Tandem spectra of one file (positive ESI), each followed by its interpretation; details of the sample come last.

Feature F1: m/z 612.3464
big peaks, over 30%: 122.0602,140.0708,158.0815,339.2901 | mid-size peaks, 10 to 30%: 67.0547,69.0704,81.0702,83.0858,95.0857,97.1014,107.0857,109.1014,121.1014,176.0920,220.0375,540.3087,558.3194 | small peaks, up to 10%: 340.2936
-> By mass alone: 158.0815 C7H12NO3+, 140.0708 C7H10NO2+, 122.0602 C7H8NO+, 109.1014 C8H13+, 107.0857 C8H11+, 97.1014 C7H13+, 95.0857 C7H11+, 83.0858 C6H11+, 81.0702 C6H9+, 69.0704 C5H9+, 67.0547 C5H7+. It comes off at 5.2 min.

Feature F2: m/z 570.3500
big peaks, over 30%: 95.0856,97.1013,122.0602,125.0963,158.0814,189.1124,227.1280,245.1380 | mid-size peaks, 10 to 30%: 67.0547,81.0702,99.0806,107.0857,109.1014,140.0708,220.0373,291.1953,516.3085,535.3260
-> Formula candidates: C26H52NO12+ 0.46. By mass alone: 158.0814 C7H12NO3+, 140.0708 C7H10NO2+, 125.0963 C8H13O+, 109.1014 C8H13+, 107.0857 C8H11+, 99.0806 C6H11O+, 97.1013 C7H13+, 95.0856 C7H11+, 81.0702 C6H9+, 67.0547 C5H7+. It comes off at 5.2 min.

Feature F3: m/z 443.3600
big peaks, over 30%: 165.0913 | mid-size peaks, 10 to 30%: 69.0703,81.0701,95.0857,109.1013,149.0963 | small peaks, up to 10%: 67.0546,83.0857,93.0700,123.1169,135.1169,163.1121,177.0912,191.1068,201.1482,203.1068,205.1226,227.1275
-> Formula candidates: C23H47N4O4+ 0.28. By mass alone: 163.1121 C11H15O+, 149.0963 C10H13O+, 123.1169 C9H15+, 109.1013 C8H13+, 95.0857 C7H11+, 83.0857 C6H11+, 81.0701 C6H9+, 69.0703 C5H9+. It comes off at 5.2 min.

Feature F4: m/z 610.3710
big peaks, over 30%: 70.0656 [C4H8N+],168.1386 [C10H18NO+],214.1441 [C11H20NO3+],299.2578 [C18H35O3+] | mid-size peaks, 10 to 30%: 100.0394 [C4H6NO2+] | small peaks, up to 10%: 57.0705 [C4H9+],71.0859 [C5H11+],72.0447 [C3H6NO+],81.0702 [C6H9+],95.0857 [C7H11+],115.1120 [C7H15O+],118.0500 [C4H8NO3+],215.1474,232.1548 [C11H22NO4+]
-> Ion formula probably C29H57NO10P+. Estimated probability 0.57. It comes off at 5.2 min.
Chance of each structure for C29H56NO10P [M+H]+: CCCCCCCCCCCCCCC(=O)OCC(O)COP(=O)(O)OCC(NC(=O)CCCCCCC)C(=O)O 0.14; not listed 0.86

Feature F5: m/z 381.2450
big peaks, over 30%: 67.0547 [C5H7+],81.0701 [C6H9+],93.0700 [C7H9+],95.0857 [C7H11+],97.0108 [C5H5S+],107.0857 [C8H11+],109.1013 [C8H13+],119.0857 [C9H11+],121.1013,137.0421 [C8H9S+],155.0527 [C8H11OS+] | mid-size peaks, 10 to 30%: 69.0703 [C5H9+],79.0545 [C6H7+],91.0544 [C7H7+],105.0701 [C8H9+],131.0857 [C10H11+],133.1013,135.1169 [C10H15+]
-> Ion formula probably C22H37O3S+. Estimated probability 0.70. It comes off at 5.3 min.

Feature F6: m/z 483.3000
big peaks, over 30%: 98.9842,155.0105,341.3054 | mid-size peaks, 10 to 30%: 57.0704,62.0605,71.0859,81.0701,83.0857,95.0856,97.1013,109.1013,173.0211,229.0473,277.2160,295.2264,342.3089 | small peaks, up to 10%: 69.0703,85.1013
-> By mass alone: 109.1013 C8H13+, 97.1013 C7H13+, 95.0856 C7H11+, 85.1013 C6H13+, 83.0857 C6H11+, 81.0701 C6H9+, 71.0859 C5H11+, 69.0703 C5H9+, 62.0605 C2H8NO+, 57.0704 C4H9+. It comes off at 5.3 min.

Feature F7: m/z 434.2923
big peaks, over 30%: 120.0115 [C3H6NO2S+],122.0271 [C3H8NO2S+],179.0374 [C6H11O4S+],196.0639 [C6H14NO4S+],358.2415 [C19H36NO3S+ (C3H8O2 lost)] | mid-size peaks, 10 to 30%: 89.0057 [C3H5OS+],95.0856 [C7H11+],107.0162 [C3H7O2S+],132.0478 [C5H10NOS+],133.0318 [C5H9O2S+],160.0429 [C6H10NO2S+],178.0534 [C6H12NO3S+],256.2635 [C16H34NO+],313.2729 [C19H37O3+],326.2689 [C19H36NO3+] | small peaks, up to 10%: 57.0704 [C4H9+],81.0701 [C6H9+],161.0269 [C6H9O3S+]
-> Tentatively CCCCCCCCCCCCCCCC(=O)NC(CSCC(O)CO)C(=O)O or a related isomer (C22H43NO5S, [M+H]+). Estimated probability 0.51. It comes off at 5.4 min.
Chance of each structure for C22H43NO5S [M+H]+: CCCCCCCCCCCCCCCC(=O)NC(CSCC(O)CO)C(=O)O 0.51; CCCCCCCCCCCCCCCC(=O)NC(CSC(CO)CO)C(=O)O 0.09; not listed 0.40

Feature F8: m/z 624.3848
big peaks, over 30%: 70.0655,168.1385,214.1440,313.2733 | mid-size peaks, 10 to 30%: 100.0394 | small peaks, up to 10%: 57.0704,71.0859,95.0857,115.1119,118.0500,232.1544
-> Formula candidates: C32H54N3O9+ 0.24. By mass alone: 118.0500 C4H8NO3+, 100.0394 C4H6NO2+, 71.0859 C5H11+, 70.0655 C4H8N+. Possible markers: 70.0655 (proline immonium). It comes off at 5.4 min.

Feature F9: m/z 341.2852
big peaks, over 30%: 60.0449,81.0701 [C6H9+],95.0856 [C7H11+],323.2739 [C24H35+ (H2O lost)],341.2862 [precursor] | mid-size peaks, 10 to 30%: 67.0547 [C5H7+],69.0703 [C5H9+],76.0396,83.0858 [C6H11+],102.0551,107.0856 [C8H11+],109.1013 [C8H13+],121.1012,133.1013,135.1169 [C10H15+],213.1641 [C16H21+],262.2529,280.2633
-> Ion formula C24H37O+; adduct and structure open. Estimated probability 1.00. It comes off at 5.4 min.

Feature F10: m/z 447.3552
big peaks, over 30%: 67.0547 [C5H7+],69.0703 [C5H9+],71.0860 [C5H11+],81.0702 [C6H9+],83.0858 [C6H11+],93.0700 [C7H9+],95.0857 [C7H11+],107.0857 [C8H11+],109.1014 [C8H13+],120.0810 [C8H10N+],121.1014,123.1170 [C9H15+],133.1014,135.1170 [C10H15+],149.0964 [C10H13O+],165.0912 [C10H13O2+],166.0965,321.2403
-> Ion formula probably C27H47N2O3+. A better scan would help confirm this. Estimated probability 0.59. It comes off at 5.5 min.

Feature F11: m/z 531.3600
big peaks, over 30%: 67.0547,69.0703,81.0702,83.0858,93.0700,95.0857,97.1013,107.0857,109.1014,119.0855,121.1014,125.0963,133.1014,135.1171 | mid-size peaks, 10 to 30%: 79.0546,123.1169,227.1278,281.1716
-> By mass alone: 135.1171 C10H15+, 125.0963 C8H13O+, 123.1169 C9H15+, 119.0855 C9H11+, 109.1014 C8H13+, 107.0857 C8H11+, 97.1013 C7H13+, 95.0857 C7H11+, 93.0700 C7H9+, 83.0858 C6H11+, 81.0702 C6H9+, 79.0546 C6H7+, 69.0703 C5H9+, 67.0547 C5H7+. It comes off at 5.5 min.

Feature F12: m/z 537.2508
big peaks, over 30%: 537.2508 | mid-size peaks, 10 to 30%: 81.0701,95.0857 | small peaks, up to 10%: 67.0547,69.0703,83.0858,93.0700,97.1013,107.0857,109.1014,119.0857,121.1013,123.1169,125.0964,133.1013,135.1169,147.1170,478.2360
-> Formula candidates: C31H37O8+ 0.13. By mass alone: 147.1170 C11H15+, 135.1169 C10H15+, 125.0964 C8H13O+, 123.1169 C9H15+, 119.0857 C9H11+, 109.1014 C8H13+, 107.0857 C8H11+, 97.1013 C7H13+, 95.0857 C7H11+, 93.0700 C7H9+, 83.0858 C6H11+, 81.0701 C6H9+, 69.0703 C5H9+, 67.0547 C5H7+. It comes off at 5.5 min.

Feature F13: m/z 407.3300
big peaks, over 30%: 149.0964 [C10H13O+] | mid-size peaks, 10 to 30%: 109.1014 [C8H13+],189.1277 [C13H17O+] | small peaks, up to 10%: 69.0703 [C5H9+],71.0859 [C5H11+],81.0702 [C6H9+],93.0701 [C7H9+],95.0857 [C7H11+],107.0857 [C8H11+],121.1013,123.1169 [C9H15+],135.1169 [C10H15+],147.1171 [C11H15+],163.1120 [C11H15O+],203.1799 [C15H23+],273.1852,389.2656,407.3336 [precursor]
-> Ion formula probably C29H43O+. This ion alone may not settle the call. Estimated probability 0.57. It comes off at 5.6 min.

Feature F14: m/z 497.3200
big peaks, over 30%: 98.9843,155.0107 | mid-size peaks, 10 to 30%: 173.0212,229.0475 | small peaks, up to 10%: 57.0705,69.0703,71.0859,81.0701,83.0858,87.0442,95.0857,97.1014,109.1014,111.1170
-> By mass alone: 97.1014 C7H13+, 95.0857 C7H11+, 83.0858 C6H11+, 81.0701 C6H9+, 69.0703 C5H9+, 57.0705 C4H9+. It comes off at 5.6 min.

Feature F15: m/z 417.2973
big peaks, over 30%: 165.0913 [C10H13O2+] | mid-size peaks, 10 to 30%: 81.0701 [C6H9+],95.0857 [C7H11+],109.1014 [C8H13+],149.0964 [C10H13O+],177.0913 [C11H13O2+],205.1227 [C13H17O2+],399.2870,417.2979 [precursor] | small peaks, up to 10%: 69.0703 [C5H9+],83.0858 [C6H11+],93.0700 [C7H9+],107.0857 [C8H11+],121.1013,135.1171 [C10H15+],163.1119 [C11H15O+],191.1070 [C12H15O2+],203.1069 [C13H15O2+]
-> Ion formula probably C26H41O4+. A better scan would help confirm this. Estimated probability 0.85. It comes off at 5.6 min.

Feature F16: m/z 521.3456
big peaks, over 30%: 521.3445 [precursor] | mid-size peaks, 10 to 30%: 69.0703 [C5H9+],81.0702 [C6H9+],95.0857 [C7H11+],109.1014 [C8H13+],121.1013,147.1170 [C11H15+],211.0944 [C9H16NaO4+],264.2686 | small peaks, up to 10%: 67.0547 [C5H7+],83.0858 [C6H11+],93.0701 [C7H9+],97.1014 [C7H13+],105.0701 [C8H9+],107.0857 [C8H11+],119.0857 [C9H11+],123.1169 [C9H15+],165.1278 [C11H17O+]
-> Ion formula probably C28H50NaO7+. It comes off at 5.7 min.

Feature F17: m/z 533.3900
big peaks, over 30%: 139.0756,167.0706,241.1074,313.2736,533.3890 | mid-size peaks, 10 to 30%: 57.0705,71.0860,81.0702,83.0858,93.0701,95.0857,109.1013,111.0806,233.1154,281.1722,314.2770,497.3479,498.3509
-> By mass alone: 111.0806 C7H11O+, 109.1013 C8H13+, 95.0857 C7H11+, 93.0701 C7H9+, 83.0858 C6H11+, 81.0702 C6H9+, 71.0860 C5H11+, 57.0705 C4H9+. It comes off at 5.7 min.

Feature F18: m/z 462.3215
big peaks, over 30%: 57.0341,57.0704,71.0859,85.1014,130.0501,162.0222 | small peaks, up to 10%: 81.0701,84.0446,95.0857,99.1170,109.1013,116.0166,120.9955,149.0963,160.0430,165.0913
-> By mass alone: 149.0963 C10H13O+, 130.0501 C5H8NO3+, 99.1170 C7H15+, 85.1014 C6H13+, 84.0446 C4H6NO+, 81.0701 C6H9+, 71.0859 C5H11+, 57.0704 C4H9+, 57.0341 C3H5O+. It comes off at 5.7 min.

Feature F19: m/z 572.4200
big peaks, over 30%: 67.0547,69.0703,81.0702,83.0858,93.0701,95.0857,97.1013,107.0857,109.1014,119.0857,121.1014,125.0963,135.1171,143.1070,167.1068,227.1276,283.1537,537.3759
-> By mass alone: 143.1070 C8H15O2+, 135.1171 C10H15+, 125.0963 C8H13O+, 119.0857 C9H11+, 109.1014 C8H13+, 107.0857 C8H11+, 97.1013 C7H13+, 95.0857 C7H11+, 93.0701 C7H9+, 83.0858 C6H11+, 81.0702 C6H9+, 69.0703 C5H9+, 67.0547 C5H7+. It comes off at 5.7 min.

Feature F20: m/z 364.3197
big peaks, over 30%: 102.0915 [C5H12NO+],364.3218 [precursor] | mid-size peaks, 10 to 30%: 84.0810 [C5H10N+],89.0599,151.0967
-> Ion formula probably C23H42NO2+. Estimated probability 0.78. It comes off at 5.7 min.

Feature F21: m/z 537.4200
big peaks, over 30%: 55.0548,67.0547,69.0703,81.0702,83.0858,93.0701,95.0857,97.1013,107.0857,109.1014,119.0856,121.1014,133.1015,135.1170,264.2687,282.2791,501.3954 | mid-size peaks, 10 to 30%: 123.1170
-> By mass alone: 135.1170 C10H15+, 123.1170 C9H15+, 119.0856 C9H11+, 109.1014 C8H13+, 107.0857 C8H11+, 97.1013 C7H13+, 95.0857 C7H11+, 93.0701 C7H9+, 83.0858 C6H11+, 81.0702 C6H9+, 69.0703 C5H9+, 67.0547 C5H7+, 55.0548 C4H7+. It comes off at 5.7 min.

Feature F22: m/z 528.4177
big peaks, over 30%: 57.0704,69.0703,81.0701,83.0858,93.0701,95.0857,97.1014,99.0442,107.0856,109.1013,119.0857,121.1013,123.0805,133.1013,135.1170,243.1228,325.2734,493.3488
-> Formula candidates: C30H59NO4P+ 0.73. If right, neutral C30H58NO4P, [M+H]+. Under C30H59NO4P+: assigned ions: 135.1170 C10H15+, 123.0805 C8H11O+, 119.0857 C9H11+, 109.1013 C8H13+, 107.0856 C8H11+, 97.1014 C7H13+, 95.0857 C7H11+, 93.0701 C7H9+, 83.0858 C6H11+, 81.0701 C6H9+, 69.0703 C5H9+, 57.0704 C4H9+. It comes off at 5.7 min.

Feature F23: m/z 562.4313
big peaks, over 30%: 57.0704 [C4H9+],67.0547 [C5H7+],71.0859 [C5H11+],81.0702 [C6H9+],95.0856 [C7H11+],107.0858 [C8H11+],109.1014 [C8H13+],133.1013,151.1120 [C10H15O+],215.1281 [C11H19O4+],253.1433 [C14H21O4+],271.1540 [C14H23O5+],289.1641 [C14H25O6+],313.2736 [C19H37O3+],527.3945 [C30H55O7+ (H2O + NH3 lost)] | mid-size peaks, 10 to 30%: 93.0700 [C7H9+],161.0963 [C11H13O+],179.1069 [C11H15O2+]
-> Ion formula probably C30H60NO8+. It comes off at 5.7 min.

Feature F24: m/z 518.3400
big peaks, over 30%: 251.0470 [C12H12O4P+],307.1091 [C16H20O4P+],363.1727 [C20H28O4P+],419.2350 [C24H36O4P+ (C6H13N lost)] | mid-size peaks, 10 to 30%: 57.0705 [C4H9+],69.0703 [C5H9+],81.0701 [C6H9+],93.0701 [C7H9+],95.0856 [C7H11+],97.1014 [C7H13+],107.0857 [C8H11+],109.1014 [C8H13+],123.0806 [C8H11O+],123.1169 [C9H15+],308.1125,313.2727,364.1756,475.2965 [C28H44O4P+ (C2H5N lost)]
-> Ion formula probably C30H49NO4P+. Estimated probability 0.64. It comes off at 5.7 min.

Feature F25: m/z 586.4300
big peaks, over 30%: 67.0547 [C5H7+],69.0704 [C5H9+],81.0702 [C6H9+],93.0701 [C7H9+],95.0857 [C7H11+],107.0857 [C8H11+],109.1014 [C8H13+],119.0857 [C9H11+],121.1013,135.1170 [C10H15+],167.1069 [C10H15O2+],191.1069 [C12H15O2+],227.1279 [C12H19O4+],269.1383 [C14H21O5+],283.1538 [C15H23O5+],325.2740 [C20H37O3+],339.2902 [C21H39O3+],551.3943 [C32H55O7+ (H2O + NH3 lost)]
-> Ion formula probably C32H60NO8+. It comes off at 5.7 min.

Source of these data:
Organism or sample type: Homo sapiens
Instrument: Q Exactive
Run details: clinical group: healthy; material: feces; extract: ethanol-water (9:1); method: C18 positive ESI, Q Exactive
Project: Amerindians UrbanizationGradient
Keywords: feces, urine, skin, urban
MassIVE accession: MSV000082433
